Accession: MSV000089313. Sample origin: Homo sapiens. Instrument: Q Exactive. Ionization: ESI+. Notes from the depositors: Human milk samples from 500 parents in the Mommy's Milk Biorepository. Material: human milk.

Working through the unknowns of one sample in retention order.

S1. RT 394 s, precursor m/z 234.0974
over 60%: m/z 73.0287 [C3H5O2+]
25 to 60%: m/z 188.0919 [C8H14NO4+]
5 to 25%: m/z 74.0321 189.0951 217.0973 234.0975 [C9H16NO6+ precursor]
up to 5%: m/z 91.8923 116.0707 [C5H10NO2+] 215.0822 217.1070
Interpretation: Ion C9H16NO6+, likely [M+H]+ of C9H15NO6; structure open. This scan alone may not settle the call. Confidence 0.81.
Chance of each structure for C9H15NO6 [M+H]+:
  2-[bis(2-formyloxyethyl)amino]ethyl formate, O=COCCN(CCOC=O)CCOC=O, p=41%
  3-[bis(2-formyloxyethyl)amino]propanoic acid, O=COCCN(CCOC=O)CCC(=O)O, p=4%
  something else, p=55%

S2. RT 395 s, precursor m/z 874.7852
over 60%: m/z 67.0546 [C5H7+] 81.0701 [C6H9+] 95.0856 [C7H11+]
25 to 60%: m/z 57.0704 [C4H9+] 69.0703 [C5H9+] 71.0859 [C5H11+] 83.0857 [C6H11+] 97.1012 [C7H13+] 109.1012 [C8H13+] 123.1168 [C9H15+]
Interpretation: Best ion formula, uncertain: C55H104NO6+.

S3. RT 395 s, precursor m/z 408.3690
over 60%: m/z 89.0598 195.1228 [C8H19O5+]
25 to 60%: m/z 133.0860
5 to 25%: m/z 90.0630 91.8900 91.8926 107.0704 [C4H11O3+] 151.0970 [C6H15O4+] 177.1125 196.1264
Interpretation: Tentatively 2-[2-[2-(2-tetradecoxyethoxy)ethoxy]ethoxy]ethanol, CCCCCCCCCCCCCCOCCOCCOCCOCCO or a related isomer (C22H46O5, [M+NH4]+). Class: Organooxygen compounds. Confidence 0.63.
Chance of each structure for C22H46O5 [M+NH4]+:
  2-[2-[2-(2-tetradecoxyethoxy)ethoxy]ethoxy]ethanol, CCCCCCCCCCCCCCOCCOCCOCCOCCO, p=63%
  something else, p=37%

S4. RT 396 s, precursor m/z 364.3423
over 60%: m/z 89.0598 151.0966 [C6H15O4+]
5 to 25%: m/z 91.8912 133.0860 164.0166 176.9859 203.8838 213.0427 241.7568 325.9294
Interpretation: Ion C20H46NO4+, likely [M+NH4]+ of C20H42O4; structure open. Confidence 0.76.
Chance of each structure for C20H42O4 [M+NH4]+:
  2-[2-(2-tetradecoxyethoxy)ethoxy]ethanol, CCCCCCCCCCCCCCOCCOCCOCCO, p=51%
  2-[2-(2-tetradecan-2-yloxyethoxy)ethoxy]ethanol, CCCCCCCCCCCCC(C)OCCOCCOCCO, p=5%
  something else, p=44%

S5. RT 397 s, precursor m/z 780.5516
over 60%: m/z 146.9818
25 to 60%: m/z 86.0966 [C5H12N+] 184.0734 [C5H15NO4P+]
5 to 25%: m/z 57.0704 [C4H9+] 67.0546 [C5H7+] 69.0702 [C5H9+] 71.0732 71.0858 [C5H11+] 81.0700 [C6H9+] 95.0856 [C7H11+]
Interpretation: Best ion formula, uncertain: C44H79NO8P+. Class: Glycerophospholipids. Confidence 0.69.

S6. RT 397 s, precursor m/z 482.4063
over 60%: m/z 89.0598
25 to 60%: m/z 133.0859 283.1753 [C12H27O7+]
5 to 25%: m/z 87.0441 [C4H7O2+] 91.8903 91.8932 177.1122 284.1786
up to 5%: m/z 111.0805 [C7H11O+] 377.0040
Interpretation: Ion C25H56NO7+, likely [M+NH4]+ of C25H52O7; structure open. Confidence 0.90.
Chance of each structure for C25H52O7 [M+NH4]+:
  CCCCCCCCCCCCCOCCOCCOCCOCCOCCOCCO, p=28%
  CCCCCCCCCCCC(C)OCCOCCOCCOCCOCCOCCO (in silico), p=6%
  something else, p=66%

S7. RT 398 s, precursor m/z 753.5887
over 60%: m/z 86.0965 [C5H12N+] 146.9819 [C2H5NaO4P+]
25 to 60%: m/z 91.8913
5 to 25%: m/z 57.0703 [C4H9+] 69.0704 [C5H9+] 81.0701 [C6H9+] 83.0856 [C6H11+] 95.0855 [C7H11+] 220.9202 488.7874
Interpretation: A weak lead: SM 36:1;O2, C41H83N2O6P, [M+Na]+. Confidence 0.58.

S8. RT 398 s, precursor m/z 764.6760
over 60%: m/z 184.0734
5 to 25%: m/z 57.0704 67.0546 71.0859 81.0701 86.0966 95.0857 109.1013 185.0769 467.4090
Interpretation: Small ions: 109.1013 C8H13+, 95.0857 C7H11+, 86.0966 C5H12N+, 81.0701 C6H9+, 71.0859 C5H11+, 67.0546 C5H7+, 57.0704 C4H9+. Formula: undetermined. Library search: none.

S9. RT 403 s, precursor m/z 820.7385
over 60%: m/z 57.0704 [C4H9+] 81.0701 [C6H9+] 95.0856 [C7H11+]
25 to 60%: m/z 67.0546 [C5H7+] 69.0703 [C5H9+] 71.0859 [C5H11+] 83.0857 [C6H11+] 97.1012 [C7H13+] 109.1012 [C8H13+] 521.4562 [C33H61O4+]
Interpretation: Best ion formula, uncertain: C51H98NO6+. Confidence 0.78.

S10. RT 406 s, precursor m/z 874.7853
over 60%: m/z 67.0546 [C5H7+] 81.0701 [C6H9+] 95.0856 [C7H11+]
25 to 60%: m/z 57.0704 [C4H9+] 69.0702 [C5H9+] 71.0859 [C5H11+] 83.0857 [C6H11+] 93.0700 [C7H9+] 109.1013 [C8H13+] 121.1012 [C9H13+]
Interpretation: Best ion formula, uncertain: C55H104NO6+.

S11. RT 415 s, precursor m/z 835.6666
over 60%: m/z 86.0966 [C5H12N+] 146.9819 [C2H5NaO4P+]
25 to 60%: m/z 184.0732
5 to 25%: m/z 67.0546 [C5H7+] 71.0858 [C5H11+] 81.0700 [C6H9+] 95.0855 [C7H11+] 109.1012 [C8H13+] 746.0104 808.8568
Interpretation: Best ion formula, uncertain: C47H93N2NaO6P+. Confidence 0.65.

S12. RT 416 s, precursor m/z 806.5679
over 60%: m/z 184.0734
25 to 60%: m/z 86.0965 [C5H12N+] 146.9818 [C2H5NaO4P+]
5 to 25%: m/z 67.0546 [C5H7+] 69.0703 [C5H9+] 81.0700 [C6H9+] 83.0857 [C6H11+] 95.0855 [C7H11+] 109.1012 [C8H13+] 124.9999
Interpretation: Best ion formula, uncertain: C44H82NNaO8P+. Class: Glycerophospholipids. This scan alone may not settle the call. Confidence 0.84.

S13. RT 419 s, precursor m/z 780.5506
over 60%: m/z 146.9819 184.0735 [C5H15NO4P+]
25 to 60%: m/z 86.0966 [C5H12N+]
5 to 25%: m/z 57.0704 [C4H9+] 67.0546 [C5H7+] 71.0859 [C5H11+] 81.0701 [C6H9+] 91.8910 95.0856 [C7H11+] 109.1012 [C8H13+]
Interpretation: A weak lead: PC 36:5, C44H78NO8P, [M+H]+. Confidence 0.67.

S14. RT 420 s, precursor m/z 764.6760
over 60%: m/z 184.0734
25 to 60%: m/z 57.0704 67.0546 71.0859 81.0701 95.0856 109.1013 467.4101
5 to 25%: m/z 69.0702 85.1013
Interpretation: Small ions: 109.1013 C8H13+, 95.0856 C7H11+, 85.1013 C6H13+, 81.0701 C6H9+, 71.0859 C5H11+, 69.0702 C5H9+, 67.0546 C5H7+, 57.0704 C4H9+. Formula: undetermined. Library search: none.

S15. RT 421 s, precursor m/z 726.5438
over 60%: m/z 264.2687 [C18H34N+] 337.2740 [C21H37O3+]
25 to 60%: m/z 81.0701 [C6H9+] 95.0856 [C7H11+]
5 to 25%: m/z 57.0704 [C4H9+] 67.0546 [C5H7+] 69.0702 [C5H9+] 97.0650 [C6H9O+] 109.1012 [C8H13+] 390.2771 [C20H41NO4P+]
Interpretation: Best ion formula, uncertain: C41H77NO7P+. Class: Glycerophospholipids. Confidence 0.77.

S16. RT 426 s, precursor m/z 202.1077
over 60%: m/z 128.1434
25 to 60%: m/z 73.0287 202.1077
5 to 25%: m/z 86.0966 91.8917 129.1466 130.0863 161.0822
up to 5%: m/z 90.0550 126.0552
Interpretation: Composition C9H16NO4+; not identified further. Much of the strong signal is not assigned to this ion.

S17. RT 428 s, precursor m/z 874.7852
over 60%: m/z 67.0546 [C5H7+] 81.0701 [C6H9+] 95.0856 [C7H11+]
25 to 60%: m/z 57.0704 [C4H9+] 69.0702 [C5H9+] 71.0858 [C5H11+] 83.0857 [C6H11+] 97.1012 [C7H13+] 109.1012 [C8H13+] 121.1012 [C9H13+]
Interpretation: Best ion formula, uncertain: C55H104NO6+.

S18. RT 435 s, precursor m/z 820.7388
over 60%: m/z 57.0704 [C4H9+] 81.0701 [C6H9+] 95.0856 [C7H11+]
25 to 60%: m/z 67.0546 [C5H7+] 69.0703 [C5H9+] 71.0859 [C5H11+] 83.0857 [C6H11+] 85.1014 [C6H13+] 109.1012 [C8H13+] 521.4564 [C33H61O4+]
Interpretation: Ion C51H98NO6+, likely [M+NH4]+ of C51H94O6; structure open. Confidence 0.78.

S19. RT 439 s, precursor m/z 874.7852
over 60%: m/z 67.0546 [C5H7+] 81.0701 [C6H9+] 95.0856 [C7H11+]
25 to 60%: m/z 57.0704 [C4H9+] 69.0703 [C5H9+] 71.0859 [C5H11+] 83.0857 [C6H11+] 97.1013 [C7H13+] 109.1013 [C8H13+] 121.1012 [C9H13+]
Interpretation: Best ion formula, uncertain: C55H104NO6+.

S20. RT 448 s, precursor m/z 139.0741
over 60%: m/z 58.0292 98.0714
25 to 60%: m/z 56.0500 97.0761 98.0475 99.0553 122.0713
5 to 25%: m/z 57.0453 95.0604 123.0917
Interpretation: Small ions: 122.0713 C6H8N3+, 99.0553 C4H7N2O+, 98.0714 C4H8N3+, 97.0761 C5H9N2+, 95.0604 C5H7N2+. Formula: undetermined. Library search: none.

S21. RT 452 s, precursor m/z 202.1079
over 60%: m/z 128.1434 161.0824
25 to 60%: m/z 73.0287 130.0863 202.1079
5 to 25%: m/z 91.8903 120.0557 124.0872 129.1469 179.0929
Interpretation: Composition C9H16NO4+; not identified further. This scan alone may not settle the call.

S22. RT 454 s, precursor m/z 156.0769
over 60%: m/z 98.0476 110.0714 [C5H8N3+ histidine immonium] 139.0741 [C6H9N3O+•]
25 to 60%: m/z 69.0451 [C3H5N2+]
5 to 25%: m/z 87.0555 [C3H7N2O+] 97.0761 [C5H9N2+] 111.0917 113.1073 114.1026 138.0664 [C6H8N3O+]
Interpretation: Likely histidine, NC(Cc1c[nH]cn1)C(=O)O (C6H9N3O2, [M+H]+). Confidence 0.76.
Chance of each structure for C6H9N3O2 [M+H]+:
  histidine, NC(Cc1c[nH]cn1)C(=O)O, p=76%
  something else, p=24%

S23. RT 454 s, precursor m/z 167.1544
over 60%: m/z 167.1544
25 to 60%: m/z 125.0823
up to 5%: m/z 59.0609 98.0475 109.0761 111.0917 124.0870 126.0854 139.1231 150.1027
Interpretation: Best ion formula, uncertain: C10H19N2+. This ion alone may not settle the call.

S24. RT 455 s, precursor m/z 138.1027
over 60%: m/z 56.0500 [C3H6N+] 98.0476 98.0714 [C4H8N3+] 138.1027 [C7H12N3+ precursor]
25 to 60%: m/z 58.0293 122.0714 [C6H8N3+]
5 to 25%: m/z 57.0452 [C2H5N2+] 81.0450 [C4H5N2+] 96.0557 [C4H6N3+] 97.0762 [C5H9N2+]
Interpretation: Ion C7H12N3+, likely [M+H]+ of C7H11N3; structure open. Confidence 0.81.

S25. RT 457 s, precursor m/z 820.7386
over 60%: m/z 57.0704 [C4H9+] 81.0701 [C6H9+] 95.0856 [C7H11+]
25 to 60%: m/z 67.0546 [C5H7+] 69.0703 [C5H9+] 71.0859 [C5H11+] 83.0857 [C6H11+] 85.1013 [C6H13+] 97.1013 [C7H13+] 109.1013 [C8H13+]
Interpretation: Ion C51H98NO6+, likely [M+NH4]+ of C51H94O6; structure open. Confidence 0.78.

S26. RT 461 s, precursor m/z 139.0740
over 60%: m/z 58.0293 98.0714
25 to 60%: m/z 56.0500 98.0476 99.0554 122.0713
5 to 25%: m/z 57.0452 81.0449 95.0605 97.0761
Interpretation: Small ions: 122.0713 C6H8N3+, 99.0554 C4H7N2O+, 98.0714 C4H8N3+, 97.0761 C5H9N2+, 95.0605 C5H7N2+, 81.0449 C4H5N2+. Formula: undetermined. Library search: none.

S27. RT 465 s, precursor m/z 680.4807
over 60%: m/z 57.0704 [C4H9+] 439.2039 [C26H32O4P+] 495.2661 [C30H40O4P+]
25 to 60%: m/z 383.1405 [C22H24O4P+] 496.2692 551.3295 [C34H48O4P+]
5 to 25%: m/z 327.0782 [C18H16O4P+] 440.2068 552.3326 607.3900 [C38H56O4P+]
Interpretation: Tentatively Tris(2,4-di-tert-butylphenyl)phosphate, CC(C)(C)c1ccc(OP(=O)(Oc2ccc(C(C)(C)C)cc2C(C)(C)C)Oc2ccc(C(C)(C)C)cc2C(C)(C)C)c(C(C)(C)C)c1 (C42H63O4P, [M+NH4]+). Confidence 0.54.
Chance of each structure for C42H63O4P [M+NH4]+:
  Tris(2,4-di-tert-butylphenyl)phosphate, CC(C)(C)c1ccc(OP(=O)(Oc2ccc(C(C)(C)C)cc2C(C)(C)C)Oc2ccc(C(C)(C)C)cc2C(C)(C)C)c(C(C)(C)C)c1, p=54%
  something else, p=46%

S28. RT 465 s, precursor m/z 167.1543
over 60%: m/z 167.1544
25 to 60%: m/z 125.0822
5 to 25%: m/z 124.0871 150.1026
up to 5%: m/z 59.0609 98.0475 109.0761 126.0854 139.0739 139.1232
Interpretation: Best ion formula, uncertain: C10H19N2+. This ion alone may not settle the call.

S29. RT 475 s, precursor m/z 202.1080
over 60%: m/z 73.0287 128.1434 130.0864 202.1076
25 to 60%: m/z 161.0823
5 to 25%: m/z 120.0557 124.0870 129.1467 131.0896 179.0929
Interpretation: Composition C9H16NO4+; not identified further. This scan alone may not settle the call.

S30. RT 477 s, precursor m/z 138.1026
over 60%: m/z 56.0500 [C3H6N+] 98.0475 98.0713 [C4H8N3+] 138.1026 [C7H12N3+ precursor]
25 to 60%: m/z 58.0292 122.0713 [C6H8N3+]
5 to 25%: m/z 81.0449 [C4H5N2+] 96.0556 [C4H6N3+] 97.0761 [C5H9N2+] 121.0761 [C7H9N2+]
Interpretation: Ion C7H12N3+, likely [M+H]+ of C7H11N3; structure open. Confidence 0.81.

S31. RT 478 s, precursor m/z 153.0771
over 60%: m/z 112.0506 [C4H6N3O+] 112.0870
25 to 60%: m/z 95.0605 [C5H7N2+] 111.0666 [C4H7N4+] 111.0918 136.0870
5 to 25%: m/z 70.0403 72.0447 [C3H6NO+] 85.0398 [C3H5N2O+] 110.0714 [C5H8N3+]
Interpretation: Best ion formula, uncertain: C6H9N4O+. Confidence 0.85.

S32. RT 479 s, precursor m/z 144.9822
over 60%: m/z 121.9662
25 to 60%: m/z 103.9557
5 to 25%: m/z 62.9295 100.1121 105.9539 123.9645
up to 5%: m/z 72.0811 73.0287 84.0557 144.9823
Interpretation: Likely inorganic or metal-containing ion. Confidence 0.80.

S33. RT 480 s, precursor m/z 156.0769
over 60%: m/z 98.0476 139.0741 [C6H9N3O+•]
25 to 60%: m/z 69.0452 [C3H5N2+] 110.0714 [C5H8N3+ histidine immonium]
5 to 25%: m/z 87.0555 [C3H7N2O+] 97.0760 [C5H9N2+] 112.0869 [C5H10N3+] 114.1027 138.0662 [C6H8N3O+] 138.1027
Interpretation: Likely histidine, NC(Cc1c[nH]cn1)C(=O)O (C6H9N3O2, [M+H]+). Confidence 0.77.
Chance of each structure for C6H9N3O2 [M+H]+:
  histidine, NC(Cc1c[nH]cn1)C(=O)O, p=77%
  something else, p=23%

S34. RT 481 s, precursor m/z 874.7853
over 60%: m/z 81.0701 [C6H9+] 95.0856 [C7H11+]
25 to 60%: m/z 57.0704 [C4H9+] 67.0546 [C5H7+] 69.0702 [C5H9+] 71.0858 [C5H11+] 83.0857 [C6H11+] 97.1013 [C7H13+] 109.1013 [C8H13+] 121.1012 [C9H13+]
Interpretation: Best ion formula, uncertain: C55H104NO6+.
